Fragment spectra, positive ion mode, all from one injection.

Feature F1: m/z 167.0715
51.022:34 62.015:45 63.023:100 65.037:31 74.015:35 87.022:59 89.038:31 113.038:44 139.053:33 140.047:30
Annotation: Low-mass fragments fit 63.023 C5H3+. RT 1.7 min.

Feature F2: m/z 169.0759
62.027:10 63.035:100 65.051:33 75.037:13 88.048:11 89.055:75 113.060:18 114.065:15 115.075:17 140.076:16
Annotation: Composition C11H9N2+; not identified further. A better scan would help confirm this. Some main peaks are unassigned, so the spectrum may be mixed. RT 1.0 min.

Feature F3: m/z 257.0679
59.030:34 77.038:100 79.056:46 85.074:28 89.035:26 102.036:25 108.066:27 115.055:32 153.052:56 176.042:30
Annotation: Composition C15H10N2NaO+; not identified further. Another ion of the same compound would help confirm this. RT 1.7 min.

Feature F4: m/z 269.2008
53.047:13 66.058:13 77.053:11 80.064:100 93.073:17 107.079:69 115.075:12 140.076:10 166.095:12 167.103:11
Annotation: Composition C18H25N2+; not identified further. A better scan would help confirm this. Some main peaks are unassigned, so the spectrum may be mixed. RT 1.8 min.

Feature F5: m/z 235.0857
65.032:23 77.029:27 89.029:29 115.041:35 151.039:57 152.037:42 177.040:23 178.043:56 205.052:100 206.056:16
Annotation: Composition C15H11N2O+; not identified further. A better scan would help confirm this. RT 1.4 min.

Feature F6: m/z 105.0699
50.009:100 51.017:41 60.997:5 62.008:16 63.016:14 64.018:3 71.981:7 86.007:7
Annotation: Composition C8H9+; not identified further. Some main peaks are unassigned, so the spectrum may be mixed. RT 2.0 min.

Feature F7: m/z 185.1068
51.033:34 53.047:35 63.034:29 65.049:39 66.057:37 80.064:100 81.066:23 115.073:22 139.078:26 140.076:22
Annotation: Composition C12H13N2+; not identified further. A better scan would help confirm this. Some main peaks are unassigned, so the spectrum may be mixed. RT 1.8 min.

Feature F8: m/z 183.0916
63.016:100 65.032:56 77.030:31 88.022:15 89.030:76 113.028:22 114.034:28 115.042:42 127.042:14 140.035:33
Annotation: Tentative composition C12H11N2+. A better scan would help confirm this. Some main peaks are unassigned, so the spectrum may be mixed. RT 1.1 min.

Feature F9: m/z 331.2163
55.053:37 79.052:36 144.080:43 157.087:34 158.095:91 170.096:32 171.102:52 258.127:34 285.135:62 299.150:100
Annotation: Tentative composition C23H27N2+. Some main peaks are unassigned, so the spectrum may be mixed. RT 1.8 min.

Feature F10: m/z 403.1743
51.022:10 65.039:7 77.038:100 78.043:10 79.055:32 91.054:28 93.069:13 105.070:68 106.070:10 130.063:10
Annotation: Tentative composition C22H27O7+. Confidence 0.63. RT 1.6 min.
Fragment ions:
105.070 = C8H9+
93.069 = C7H9+
91.054 = C7H7+
79.055 = C6H7+
77.038 = C6H5+
65.039 = C5H5+
51.022 = C4H3+

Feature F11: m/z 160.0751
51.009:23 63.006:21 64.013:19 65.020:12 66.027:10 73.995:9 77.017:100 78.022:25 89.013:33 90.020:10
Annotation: Composition C10H10NO+; not identified further. A better scan would help confirm this. Some main peaks are unassigned, so the spectrum may be mixed. RT 1.5 min.

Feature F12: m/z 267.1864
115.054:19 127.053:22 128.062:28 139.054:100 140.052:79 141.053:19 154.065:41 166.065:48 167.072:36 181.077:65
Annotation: Likely calcium adduct ion: CaC14H29NO+. Confidence 0.55. RT 1.7 min.

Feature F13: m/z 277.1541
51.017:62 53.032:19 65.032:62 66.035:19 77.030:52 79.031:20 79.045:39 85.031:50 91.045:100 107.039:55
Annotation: Composition C15H21N2O3+; not identified further. A better scan would help confirm this. Some main peaks are unassigned, so the spectrum may be mixed. RT 1.1 min.

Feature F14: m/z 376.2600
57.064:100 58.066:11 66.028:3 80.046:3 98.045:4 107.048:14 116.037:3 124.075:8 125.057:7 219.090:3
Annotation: Tentative composition C21H34N3O3+. A better scan would help confirm this. Some main peaks are unassigned, so the spectrum may be mixed. RT 2.1 min.

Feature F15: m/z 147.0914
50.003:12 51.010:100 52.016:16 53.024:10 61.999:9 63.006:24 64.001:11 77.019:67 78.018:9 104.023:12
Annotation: Composition C9H11N2+; not identified further. Another ion of the same compound would help confirm this. Some main peaks are unassigned, so the spectrum may be mixed. RT 1.5 min.

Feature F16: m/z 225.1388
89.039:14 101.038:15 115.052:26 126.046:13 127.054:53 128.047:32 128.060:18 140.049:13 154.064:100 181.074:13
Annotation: C15H17N2+; most likely C15H16N2 as [M+H]+. No structure assigned. Confidence 0.83. RT 1.4 min.
Candidates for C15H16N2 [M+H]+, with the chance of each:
1-butyl-9H-pyrido[3,4-b]indole, CCCCc1nccc2c1[nH]c1ccccc12, p=23%
1-(2-methylpropyl)-9H-pyrido[3,4-b]indole, CC(C)Cc1nccc2c1[nH]c1ccccc12, p=17%
not listed, p=60%
Fragment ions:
181.074 = C12H9N2+ (C3H8 lost)
154.064 = C11H8N+ (C4H9N lost)
140.049 = C10H6N+ (C5H11N lost)
128.047 = C9H6N+ (C6H11N lost)
127.054 = C10H7+ (C5H10N2 lost)
101.038 = C8H5+ (C7H12N2 lost)
89.039 = C7H5+ (C8H12N2 lost)

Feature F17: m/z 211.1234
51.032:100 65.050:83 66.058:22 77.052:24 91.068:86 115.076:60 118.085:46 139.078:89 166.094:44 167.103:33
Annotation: Composition C14H15N2+; not identified further. A better scan would help confirm this. Some main peaks are unassigned, so the spectrum may be mixed. RT 1.8 min.

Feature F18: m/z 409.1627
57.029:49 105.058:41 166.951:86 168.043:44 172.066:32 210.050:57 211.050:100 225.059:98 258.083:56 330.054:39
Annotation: Candidate ion formulas, none certain: C16H29N2O8S+ (83% of fragment height). RT 1.9 min.

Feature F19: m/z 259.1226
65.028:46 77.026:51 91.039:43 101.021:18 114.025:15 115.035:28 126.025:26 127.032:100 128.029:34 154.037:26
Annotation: Composition C18H15N2+; not identified further. A better scan would help confirm this. Some main peaks are unassigned, so the spectrum may be mixed. RT 1.5 min.

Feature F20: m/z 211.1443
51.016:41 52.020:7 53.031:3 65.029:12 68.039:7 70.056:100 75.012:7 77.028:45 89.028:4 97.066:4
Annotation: Tentative composition C11H19N2O2+. A better scan would help confirm this. Some main peaks are unassigned, so the spectrum may be mixed. RT 1.1 min.

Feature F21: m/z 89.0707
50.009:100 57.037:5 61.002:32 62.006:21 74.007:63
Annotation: Tentative composition C3H9N2O+. Some main peaks are unassigned, so the spectrum may be mixed. RT 1.5 min.

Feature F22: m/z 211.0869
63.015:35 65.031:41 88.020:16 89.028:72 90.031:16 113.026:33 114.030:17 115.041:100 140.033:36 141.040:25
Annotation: Tentative composition C13H11N2O+. A better scan would help confirm this. Some main peaks are unassigned, so the spectrum may be mixed. RT 1.9 min.

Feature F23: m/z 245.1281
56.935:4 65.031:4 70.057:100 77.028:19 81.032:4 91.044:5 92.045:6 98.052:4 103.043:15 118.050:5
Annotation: Composition C14H17N2O2+; not identified further. A better scan would help confirm this. Some main peaks are unassigned, so the spectrum may be mixed. RT 1.2 min.

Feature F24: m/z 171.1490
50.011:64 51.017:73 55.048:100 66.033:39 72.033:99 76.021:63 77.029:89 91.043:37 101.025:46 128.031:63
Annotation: Composition C9H19N2O+; not identified further. A better scan would help confirm this. Some main peaks are unassigned, so the spectrum may be mixed. RT 1.5 min.

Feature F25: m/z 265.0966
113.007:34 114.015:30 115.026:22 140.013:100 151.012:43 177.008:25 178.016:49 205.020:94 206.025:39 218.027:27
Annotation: Tentative composition C16H13N2O2+. A better scan would help confirm this. Some main peaks are unassigned, so the spectrum may be mixed. RT 1.3 min.

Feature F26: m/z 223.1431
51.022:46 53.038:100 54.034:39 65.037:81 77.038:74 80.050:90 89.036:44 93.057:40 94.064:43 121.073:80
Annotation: Tentative composition C12H19N2O2+. Confidence 0.75. RT 1.6 min.
Fragment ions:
94.064 = C6H8N+ (C6H11NO2 lost)
80.050 = C5H6N+ (C7H13NO2 lost)
77.038 = C6H5+ (C6H14N2O2 lost)
65.037 = C5H5+ (C7H14N2O2 lost)
54.034 = C3H4N+ (C9H15NO2 lost)
53.038 = C4H5+ (C8H14N2O2 lost)
51.022 = C4H3+ (C8H16N2O2 lost)

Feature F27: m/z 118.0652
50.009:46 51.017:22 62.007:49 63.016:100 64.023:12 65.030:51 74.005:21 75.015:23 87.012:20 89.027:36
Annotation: Tentative composition C8H8N+. Some main peaks are unassigned, so the spectrum may be mixed. RT 1.4 min.

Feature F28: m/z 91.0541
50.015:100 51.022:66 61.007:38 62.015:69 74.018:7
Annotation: Composition C7H7+; not identified further. A better scan would help confirm this. Confidence 0.96. RT 1.4 min.
Fragment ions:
51.022 = C4H3+ (C3H4 lost)

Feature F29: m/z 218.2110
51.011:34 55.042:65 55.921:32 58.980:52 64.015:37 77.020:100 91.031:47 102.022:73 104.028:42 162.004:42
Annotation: Tentative composition C12H28NO2+. A better scan would help confirm this. Some main peaks are unassigned, so the spectrum may be mixed. RT 1.4 min.

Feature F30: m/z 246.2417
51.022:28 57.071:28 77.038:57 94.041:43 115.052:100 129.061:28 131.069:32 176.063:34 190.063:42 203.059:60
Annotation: Composition C14H32NO2+; not identified further. A better scan would help confirm this. Some main peaks are unassigned, so the spectrum may be mixed. RT 1.7 min.

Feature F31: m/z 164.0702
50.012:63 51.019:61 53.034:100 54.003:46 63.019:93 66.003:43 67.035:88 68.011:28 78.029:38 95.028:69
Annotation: Tentative composition C9H10NO2+. A better scan would help confirm this. Some main peaks are unassigned, so the spectrum may be mixed. RT 1.1 min.

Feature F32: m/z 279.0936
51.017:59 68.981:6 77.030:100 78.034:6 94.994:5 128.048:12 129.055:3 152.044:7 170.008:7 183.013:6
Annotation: Tentative composition C18H16OP+. A better scan would help confirm this. Some main peaks are unassigned, so the spectrum may be mixed. RT 1.9 min.

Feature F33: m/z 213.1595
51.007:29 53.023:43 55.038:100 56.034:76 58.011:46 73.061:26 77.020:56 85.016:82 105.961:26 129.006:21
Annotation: Tentative composition C11H21N2O2+. A better scan would help confirm this. Some main peaks are unassigned, so the spectrum may be mixed. RT 1.3 min.

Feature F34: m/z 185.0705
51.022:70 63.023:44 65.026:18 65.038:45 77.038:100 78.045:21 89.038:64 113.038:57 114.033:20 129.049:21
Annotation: C11H9N2O+; most likely C11H8N2O as [M+H]+. No structure assigned. Confidence 0.86. RT 1.6 min.
Fragment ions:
113.038 = C9H5+ (C2H4N2O lost)
89.038 = C7H5+ (C4H4N2O lost)
77.038 = C6H5+ (C5H4N2O lost)
65.038 = C5H5+ (C6H4N2O lost)
63.023 = C5H3+ (C6H6N2O lost)
51.022 = C4H3+ (C7H6N2O lost)

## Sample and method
Source: Antarctic bacteria
Mass spectrometer: Agilent QTOF
Treatment: lipopolysaccharide (LPS)
Medium: M2
Dataset: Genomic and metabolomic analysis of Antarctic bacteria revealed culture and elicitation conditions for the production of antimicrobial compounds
